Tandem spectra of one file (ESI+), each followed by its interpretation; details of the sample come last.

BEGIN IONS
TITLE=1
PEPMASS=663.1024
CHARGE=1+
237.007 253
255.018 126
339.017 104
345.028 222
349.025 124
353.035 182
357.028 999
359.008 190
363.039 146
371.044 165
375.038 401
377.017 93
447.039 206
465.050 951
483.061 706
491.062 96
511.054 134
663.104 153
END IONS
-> Candidate ion formulas, none certain: C29H27O16S+ (94% of fragment height). Top candidate: [M+H]+ of C29H26O16S. If C29H27O16S+: main product ions: 491.062 C25H15O11+, 483.061 C20H19O12S+, 377.017 C13H13O11S+, 375.038 C14H15O10S+, 371.044 C15H15O9S+, 363.039 C13H15O10S+, 357.028 C14H13O9S+, 353.035 C11H13O13+, 345.028 C13H13O9S+, 339.017 C14H11O8S+, 255.018 C7H11O8S+, 237.007 C7H9O7S+. Retention 2.6 min.

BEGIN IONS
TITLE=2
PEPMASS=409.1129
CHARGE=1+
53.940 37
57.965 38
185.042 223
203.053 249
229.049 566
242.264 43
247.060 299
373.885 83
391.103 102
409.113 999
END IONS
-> Losses from the precursor: H2O to 391.103, C6H10O5 to 247.060, C6H12O6 to 229.049. Retention 1.9 min.

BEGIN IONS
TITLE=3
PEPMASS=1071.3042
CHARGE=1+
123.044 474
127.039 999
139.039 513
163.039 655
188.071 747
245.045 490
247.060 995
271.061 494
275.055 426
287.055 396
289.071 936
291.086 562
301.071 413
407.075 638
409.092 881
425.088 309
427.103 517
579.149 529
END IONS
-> Low-mass fragments fit 139.039 C7H7O3+, 127.039 C6H7O3+, 123.044 C7H7O2+. Retention 3.4 min.

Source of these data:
Organism or sample type: Elettaria cardamomum
MS platform: Orbitrap Fusion
Material: leaf
Setting: botanical garden, adult live plants
Dataset: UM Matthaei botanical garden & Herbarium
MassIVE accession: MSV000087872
